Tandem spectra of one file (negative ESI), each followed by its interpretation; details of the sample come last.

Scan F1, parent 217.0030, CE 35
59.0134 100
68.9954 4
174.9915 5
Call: By mass alone: 59.0134 C2H3O2-. Ranked ion formulas (unconfirmed): C4H11O6P2-, score 0.22. It comes off at 5.8 min.

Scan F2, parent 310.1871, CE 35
57.0342 3
59.0134 20 C2H3O2-
103.0396 100 C4H7O3-
Call: Ion formula probably C13H28NO7-. It comes off at 5.8 min.

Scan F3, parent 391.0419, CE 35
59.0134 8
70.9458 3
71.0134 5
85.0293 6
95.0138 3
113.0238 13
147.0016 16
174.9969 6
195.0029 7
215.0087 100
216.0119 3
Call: Mass differences fit C6H8O6 to 215.0087. By mass alone: 113.0238 C5H5O3-, 85.0293 C4H5O2-, 59.0134 C2H3O2-. It comes off at 5.9 min.

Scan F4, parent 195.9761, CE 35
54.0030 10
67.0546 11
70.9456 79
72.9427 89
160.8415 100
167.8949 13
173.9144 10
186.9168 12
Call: Likely inorganic or metal-containing ion. The spectrum may be mixed. It comes off at 6.0 min.

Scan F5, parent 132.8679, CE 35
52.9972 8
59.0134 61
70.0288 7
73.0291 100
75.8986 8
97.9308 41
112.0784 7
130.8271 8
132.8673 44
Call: Unassigned. It comes off at 6.0 min.

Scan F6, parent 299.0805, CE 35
84.0451 3
101.0716 2
109.0403 6 C5H5N2O-
127.0509 32 C5H7N2O2-
128.0349 8 C5H6NO3- from *C(CCC(N)=O)C(=O)O
145.0615 100 C5H9N2O3- from *NC(CCC(N)=O)C(=O)O
263.1033 8 C13H15N2O4- loss of HCl
Call: [M+Cl]- of C13H16N2O4, probably Phenylacetylglutamine, NC(=O)CCC(NC(=O)Cc1ccccc1)C(=O)O. Likely class: Carboxylic acids and derivatives. It comes off at 6.1 min.
Candidates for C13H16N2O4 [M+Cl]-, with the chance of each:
- Phenylacetylglutamine, NC(=O)CCC(NC(=O)Cc1ccccc1)C(=O)O 0.90
- Phenylacetylisoglutamine, NC(=O)C(CCC(=O)O)NC(=O)Cc1ccccc1 0.05
- not listed 0.05

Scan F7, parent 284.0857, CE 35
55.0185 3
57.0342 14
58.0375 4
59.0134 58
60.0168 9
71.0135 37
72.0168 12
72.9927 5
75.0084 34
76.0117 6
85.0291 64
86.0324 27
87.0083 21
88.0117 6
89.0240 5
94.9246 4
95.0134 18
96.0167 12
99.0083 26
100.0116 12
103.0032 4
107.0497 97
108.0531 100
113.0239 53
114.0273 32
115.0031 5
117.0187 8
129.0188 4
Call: The ion is C13H15O7-. Likely class: Organooxygen compounds. What was isolated is the M+1 isotope of that ion. It comes off at 6.1 min.

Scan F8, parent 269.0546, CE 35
59.0134 100 C2H3O2-
61.9880 12
69.0344 12 C4H5O-
70.9517 6
71.0502 6 C4H7O-
73.0404 7 C2H5N2O-
87.0085 6 C3H3O3-
87.0560 11 C3H7N2O-
92.9276 84
94.9246 46
97.0403 6 C4H5N2O-
108.9383 5
115.0508 15 C4H7N2O2-
116.9281 11
122.9514 5
125.0350 19 C5H5N2O2-
143.0456 48 C5H7N2O3-
162.9639 5
163.9468 6
181.1228 6
185.9350 6
207.1383 27
209.1176 37
238.9209 7
251.7185 6
Call: The ion is C8H14ClN2O6-. This scan alone may not settle the call. The spectrum may be mixed. It comes off at 6.2 min.

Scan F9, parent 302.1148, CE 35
74.0245 2
84.0450 5 C4H6NO-
92.9276 6
101.0715 4
109.0403 8 C5H5N2O-
127.0507 33 C5H7N2O2-
128.0347 11 C5H6NO3-
130.0656 3
145.0612 100 C5H9N2O3-
146.0605 3
156.0450 5 C10H6NO-
302.1136 3 C15H16N3O4- precursor
Call: Tentatively NC(=O)CCC(NC(=O)Cc1cc2ccccc2[nH]1)C(=O)O (C15H17N3O4, [M-H]-). Likely class: Carboxylic acids and derivatives. It comes off at 6.3 min.
Candidates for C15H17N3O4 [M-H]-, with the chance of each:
- NC(=O)CCC(NC(=O)Cc1cc2ccccc2[nH]1)C(=O)O 0.52
- indol-3-ylacetylglutamine, NC(=O)CCC(NC(=O)Cc1c[nH]c2ccccc12)C(=O)O 0.14
- not listed 0.34

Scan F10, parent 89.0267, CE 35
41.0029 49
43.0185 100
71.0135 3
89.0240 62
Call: Not annotated. It comes off at 6.3 min.

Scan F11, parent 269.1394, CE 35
56.0181 3
59.0134 26 C2H3O2-
61.9881 6
74.9746 3
83.0499 5 C5H7O-
85.0744 4
89.0241 6 C3H5O3-
92.9275 48
93.0345 4
94.9246 32
112.9115 3
116.9280 3
119.1297 3
123.0810 16 C8H11O-
125.0965 7 C8H13O-
127.0519 3
141.0915 100 C8H13O2-
169.0864 5 C9H13O3-
193.1858 3
207.1382 16 C13H19O2- loss of CH2O3
209.1176 4
225.1487 53 C13H21O3- loss of CO2
251.1274 3
269.1382 15 C14H21O5- precursor
Call: Likely formula C14H22O5 ([M-H]-, ion C14H21O5-). It comes off at 6.4 min.

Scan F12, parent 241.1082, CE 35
57.0342 13 C3H5O-
59.0134 100 C2H3O2-
61.9880 18
68.9955 5
69.0343 5 C4H5O-
71.0136 3
80.9648 11
81.0344 3
83.0498 12 C5H7O-
95.0497 3
96.9596 11
97.0654 14 C6H9O-
99.0811 9 C6H11O-
99.9256 4
101.0239 47 C4H5O3-
109.0656 3
112.9852 3
113.0239 3
125.0602 4 C7H9O2-
139.1123 7 C9H15O-
141.0915 12 C8H13O2-
143.0708 25 C7H11O3- loss of C5H6O2
155.1071 6 C9H15O2- loss of C3H2O3
163.1124 6 C11H15O- loss of CH2O4
181.1227 77
183.1019 64 C10H15O3- loss of C2H2O2
199.1332 75
225.1125 12
Call: Ion formula probably C12H17O5-. It comes off at 6.6 min.

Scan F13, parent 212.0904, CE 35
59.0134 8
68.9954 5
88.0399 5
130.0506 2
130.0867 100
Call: By mass alone: 130.0867 C6H12NO2-, 59.0134 C2H3O2-. It comes off at 6.7 min.

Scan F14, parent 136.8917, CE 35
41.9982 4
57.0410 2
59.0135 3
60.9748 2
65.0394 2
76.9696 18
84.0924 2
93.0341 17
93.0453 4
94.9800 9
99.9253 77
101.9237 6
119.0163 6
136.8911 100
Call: No annotation. It comes off at 6.8 min.

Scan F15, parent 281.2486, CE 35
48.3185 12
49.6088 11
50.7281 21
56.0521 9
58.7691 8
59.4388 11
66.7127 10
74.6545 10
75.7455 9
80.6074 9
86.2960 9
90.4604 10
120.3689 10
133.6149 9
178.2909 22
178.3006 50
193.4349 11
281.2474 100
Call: Ion formula probably C18H33O2-. This scan alone may not settle the call. Much of the strong signal is not assigned to this ion. It comes off at 6.9 min.

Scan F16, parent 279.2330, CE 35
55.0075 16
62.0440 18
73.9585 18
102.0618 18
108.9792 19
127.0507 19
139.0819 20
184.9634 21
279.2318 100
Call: Ion formula probably C18H31O2-. Much of the strong signal is not assigned to this ion. It comes off at 6.9 min.

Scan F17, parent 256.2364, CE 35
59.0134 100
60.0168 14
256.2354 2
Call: Likely formula C16H32O2 ([M-H]-, ion C16H31O2-). Likely class: Fatty Acyls. What was isolated is the M+1 isotope of that ion. The spectrum may be mixed. It comes off at 6.9 min.

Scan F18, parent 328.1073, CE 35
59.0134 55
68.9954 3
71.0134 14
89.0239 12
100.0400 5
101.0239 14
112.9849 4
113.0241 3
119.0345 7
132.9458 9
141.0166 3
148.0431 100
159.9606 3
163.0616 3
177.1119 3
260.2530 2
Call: Mass differences fit C6H12O6 to 148.0431. Ranked ion formulas (unconfirmed): C11H22NO8S-, score 0.75. If C11H22NO8S-: peaks explained: 148.0431 C5H10NO2S-, 119.0345 C4H7O4-, 101.0239 C4H5O3-, 100.0400 C4H6NO2-, 89.0239 C3H5O3-, 71.0134 C3H3O2-, 59.0134 C2H3O2-. It comes off at 7.0 min.

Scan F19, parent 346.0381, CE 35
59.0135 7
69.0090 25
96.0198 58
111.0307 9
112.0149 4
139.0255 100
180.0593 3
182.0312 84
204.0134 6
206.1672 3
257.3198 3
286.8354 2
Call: By mass alone: 96.0198 C3H2N3O-, 69.0090 C2HN2O-, 59.0135 C2H3O2-. Ranked ion formulas (unconfirmed): C10H13N5O5PS-, score 0.36; C11H13ClN5O4S-, score 0.21. It comes off at 7.4 min.

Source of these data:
Source: Homo sapiens
Instrument: Thermo Orbitrap Fusion Lumos Tribrid
Study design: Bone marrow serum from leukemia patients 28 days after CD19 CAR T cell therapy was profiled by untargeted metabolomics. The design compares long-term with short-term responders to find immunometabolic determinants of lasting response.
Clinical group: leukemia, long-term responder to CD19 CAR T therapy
Time: day 28 after CAR T infusion
Treatment: CD19 CAR T cell therapy
Material: bone marrow serum
Method: HILIC negative
Project: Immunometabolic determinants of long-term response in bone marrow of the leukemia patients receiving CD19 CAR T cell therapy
